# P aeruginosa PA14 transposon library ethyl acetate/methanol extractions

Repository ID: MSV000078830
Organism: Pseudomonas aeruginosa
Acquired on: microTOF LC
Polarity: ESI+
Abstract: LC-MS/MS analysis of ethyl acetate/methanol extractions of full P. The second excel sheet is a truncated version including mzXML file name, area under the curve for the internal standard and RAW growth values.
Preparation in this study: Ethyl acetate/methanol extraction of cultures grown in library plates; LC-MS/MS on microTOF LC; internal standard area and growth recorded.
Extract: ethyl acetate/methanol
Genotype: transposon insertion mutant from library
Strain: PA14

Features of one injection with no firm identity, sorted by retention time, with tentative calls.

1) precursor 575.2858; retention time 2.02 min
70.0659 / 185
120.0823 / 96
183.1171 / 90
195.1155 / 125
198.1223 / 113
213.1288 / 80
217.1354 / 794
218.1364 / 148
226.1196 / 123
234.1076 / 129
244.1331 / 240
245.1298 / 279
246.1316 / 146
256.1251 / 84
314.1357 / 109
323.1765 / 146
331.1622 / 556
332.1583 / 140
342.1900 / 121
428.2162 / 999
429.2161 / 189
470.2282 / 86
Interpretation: Tentatively NC(=O)CCC(NC(=O)C1CCCN1C(=O)C1CCCN1C(=O)C(N)Cc1ccccc1)C(=O)NC(CO)C(=O)O or a related isomer (C27H38N6O8, [M+H]+). This scan alone may not settle the call. Confidence 0.69.
Ranked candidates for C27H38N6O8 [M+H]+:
  NC(=O)CCC(NC(=O)C1CCCN1C(=O)C1CCCN1C(=O)C(N)Cc1ccccc1)C(=O)NC(CO)C(=O)O, p=0.69
  something else, p=0.31
Peak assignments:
  70.0659 C4H8N+
  120.0823 C8H10N+
  183.1171 C14H15+
  195.1155 C15H15+
  217.1354 C13H17N2O+
  226.1196 C10H16N3O3+
  234.1076 C8H16N3O5+
  244.1331 C15H18NO2+
  246.1316 C11H20NO5+
  256.1251 C6H18N5O6+

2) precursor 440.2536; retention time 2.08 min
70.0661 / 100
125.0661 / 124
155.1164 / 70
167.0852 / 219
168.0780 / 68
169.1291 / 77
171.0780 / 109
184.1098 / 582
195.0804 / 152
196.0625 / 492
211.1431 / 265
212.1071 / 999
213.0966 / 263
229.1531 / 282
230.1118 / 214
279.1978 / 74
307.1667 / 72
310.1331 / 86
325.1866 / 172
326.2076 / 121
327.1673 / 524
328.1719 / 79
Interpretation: Likely formula C20H33N5O6 ([M+H]+, ion C20H34N5O6+). This scan alone may not settle the call. Confidence 0.72.
Peak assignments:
  70.0661 C4H8N+
  167.0852 C13H11+
  171.0780 C7H11N2O3+
  195.0804 C14H11O+
  211.1431 C11H19N2O2+
  212.1071 C14H14NO+
  213.0966 C8H13N4O3+
  229.1531 C11H21N2O3+
  279.1978 C17H27O3+
  307.1667 C16H23N2O4+
  325.1866 C15H25N4O4+
  326.2076 C16H28N3O4+

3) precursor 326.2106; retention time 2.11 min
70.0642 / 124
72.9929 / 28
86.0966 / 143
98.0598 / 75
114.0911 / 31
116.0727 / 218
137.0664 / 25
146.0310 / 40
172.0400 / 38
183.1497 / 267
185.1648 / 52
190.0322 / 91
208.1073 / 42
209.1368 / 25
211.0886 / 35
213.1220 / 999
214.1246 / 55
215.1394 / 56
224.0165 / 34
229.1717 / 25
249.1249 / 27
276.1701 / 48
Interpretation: Best ion formula, uncertain: C16H28N3O4+. This scan alone may not settle the call. Confidence 0.76.
Ranked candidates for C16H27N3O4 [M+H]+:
  Ile-Pro-Pro, CCC(C)C(N)C(=O)N1CCCC1C(=O)N1CCCC1C(=O)O, p=0.22
  Leu-Pro-Pro, CC(C)CC(N)C(=O)N1CCCC1C(=O)N1CCCC1C(=O)O, p=0.21
  Pro-Ile-Pro, CCC(C)C(NC(=O)C1CCCN1)C(=O)N1CCCC1C(=O)O, p=0.03
  something else, p=0.54
Peak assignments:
  70.0642 C4H8N+
  86.0966 C5H12N+
  98.0598 C5H8NO+
  183.1497 C10H19N2O+
  185.1648 C10H21N2O+
  208.1073 C10H14N3O2+
  213.1220 C10H17N2O3+
  215.1394 C10H19N2O3+
  276.1701 C15H22N3O2+

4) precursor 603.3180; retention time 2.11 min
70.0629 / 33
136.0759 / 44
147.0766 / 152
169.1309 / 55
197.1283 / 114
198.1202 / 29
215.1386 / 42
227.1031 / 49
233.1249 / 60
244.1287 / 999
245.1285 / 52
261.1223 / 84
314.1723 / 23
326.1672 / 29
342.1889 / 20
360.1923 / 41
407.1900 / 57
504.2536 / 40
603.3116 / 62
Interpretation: [M+H]+ of C29H42N6O8; probably CC(C)C(N)C(=O)N1CCCC1C(=O)NC(Cc1ccc(O)cc1)C(=O)N1CCCC1C(=O)NC(CCC(N)=O)C(=O)O or a near isomer. Likely class: Polypeptides. Confidence 0.76.
Ranked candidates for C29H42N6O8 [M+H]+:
  CC(C)C(N)C(=O)N1CCCC1C(=O)NC(Cc1ccc(O)cc1)C(=O)N1CCCC1C(=O)NC(CCC(N)=O)C(=O)O, p=0.76
  something else, p=0.24
Peak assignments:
  136.0759 C8H10NO+
  147.0766 C5H11N2O3+
  197.1283 C10H17N2O2+
  215.1386 C10H19N2O3+
  233.1249 C8H17N4O4+
  244.1287 C10H18N3O4+
  245.1285 C14H17N2O2+
  603.3116 C29H43N6O8+ precursor

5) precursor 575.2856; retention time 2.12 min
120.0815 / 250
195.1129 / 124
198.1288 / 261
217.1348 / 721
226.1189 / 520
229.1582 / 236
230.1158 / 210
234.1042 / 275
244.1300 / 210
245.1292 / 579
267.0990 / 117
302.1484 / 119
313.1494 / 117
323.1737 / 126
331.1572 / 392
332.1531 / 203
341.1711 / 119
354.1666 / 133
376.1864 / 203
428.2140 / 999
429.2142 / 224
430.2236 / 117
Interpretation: Tentatively NC(=O)CCC(NC(=O)C1CCCN1C(=O)C1CCCN1C(=O)C(N)Cc1ccccc1)C(=O)NC(CO)C(=O)O or a related isomer (C27H38N6O8, [M+H]+). Likely class: Polypeptides. This scan alone may not settle the call. Confidence 0.69.
Ranked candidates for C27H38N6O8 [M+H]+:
  NC(=O)CCC(NC(=O)C1CCCN1C(=O)C1CCCN1C(=O)C(N)Cc1ccccc1)C(=O)NC(CO)C(=O)O, p=0.69
  something else, p=0.31
Peak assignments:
  120.0815 C8H10N+
  195.1129 C10H15N2O2+
  198.1288 C14H16N+
  217.1348 C13H17N2O+
  226.1189 C10H16N3O3+
  229.1582 C16H21O+
  234.1042 C15H12N3+
  244.1300 C10H18N3O4+
  245.1292 C14H17N2O2+

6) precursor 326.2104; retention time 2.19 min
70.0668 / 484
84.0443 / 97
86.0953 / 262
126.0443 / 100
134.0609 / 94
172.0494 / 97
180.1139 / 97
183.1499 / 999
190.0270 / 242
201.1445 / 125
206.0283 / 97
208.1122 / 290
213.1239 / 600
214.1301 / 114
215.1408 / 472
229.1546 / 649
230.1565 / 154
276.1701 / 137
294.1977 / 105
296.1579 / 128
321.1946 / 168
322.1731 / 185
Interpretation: Best ion formula, uncertain: C16H28N3O4+. Confidence 0.57.
Ranked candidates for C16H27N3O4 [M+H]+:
  Ile-Pro-Pro, CCC(C)C(N)C(=O)N1CCCC1C(=O)N1CCCC1C(=O)O, p=0.32
  Leu-Pro-Pro, CC(C)CC(N)C(=O)N1CCCC1C(=O)N1CCCC1C(=O)O, p=0.08
  Pro-Ile-Pro, CCC(C)C(NC(=O)C1CCCN1)C(=O)N1CCCC1C(=O)O, p=0.05
  something else, p=0.55
Peak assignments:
  70.0668 C4H8N+
  84.0443 C4H6NO+
  86.0953 C5H12N+
  134.0609 C8H8NO+
  172.0494 C9H6N3O+
  180.1139 C9H14N3O+
  183.1499 C10H19N2O+
  208.1122 C15H14N+
  213.1239 C10H17N2O3+
  229.1546 C11H21N2O3+
  276.1701 C15H22N3O2+
  296.1579 C14H22N3O4+

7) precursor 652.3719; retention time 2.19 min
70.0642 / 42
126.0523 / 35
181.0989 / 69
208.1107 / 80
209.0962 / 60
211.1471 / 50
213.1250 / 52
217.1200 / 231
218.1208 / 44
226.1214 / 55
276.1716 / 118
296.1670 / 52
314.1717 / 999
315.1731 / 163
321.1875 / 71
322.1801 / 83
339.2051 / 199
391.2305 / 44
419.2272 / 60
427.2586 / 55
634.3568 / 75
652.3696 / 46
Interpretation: Likely formula C30H49N7O9 ([M+H]+, ion C30H50N7O9+). Likely class: Polypeptides. Confidence 0.89.
Ranked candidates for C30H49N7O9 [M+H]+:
  CC(C)CC(NC(=O)C1CCCN1C(=O)C(N)CCC(N)=O)C(=O)N1CCCC1C(=O)N1CCCC1C(=O)NC(C(=O)O)C(C)O (in silico), p=0.13
  something else, p=0.87
Peak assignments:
  70.0642 C4H8N+
  181.0989 C9H13N2O2+
  208.1107 C15H14N+
  209.0962 C15H13O+
  211.1471 C16H19+
  226.1214 C15H16NO+
  634.3568 C30H48N7O8+
  652.3696 C30H50N7O9+ precursor

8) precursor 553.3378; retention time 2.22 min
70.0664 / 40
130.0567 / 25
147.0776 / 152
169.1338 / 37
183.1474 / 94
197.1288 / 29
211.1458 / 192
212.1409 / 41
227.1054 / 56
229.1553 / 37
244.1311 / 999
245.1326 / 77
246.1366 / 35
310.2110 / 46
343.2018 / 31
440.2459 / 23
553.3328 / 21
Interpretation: Tentatively CC(C)CC(N)C(=O)N1CCCC1C(=O)NC(C(=O)N1CCCC1C(=O)NC(CCC(N)=O)C(=O)O)C(C)C or a related isomer (C26H44N6O7, [M+H]+). Confidence 0.53.
Ranked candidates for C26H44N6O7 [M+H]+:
  CC(C)CC(N)C(=O)N1CCCC1C(=O)NC(C(=O)N1CCCC1C(=O)NC(CCC(N)=O)C(=O)O)C(C)C, p=0.53
  CCC(C)C(N)C(=O)N1CCCC1C(=O)NC(C(=O)N1CCCC1C(=O)NC(CCC(N)=O)C(=O)O)C(C)C (in silico), p=0.07
  something else, p=0.40
Peak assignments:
  70.0664 C4H8N+
  147.0776 C5H11N2O3+
  553.3328 C26H45N6O7+ precursor
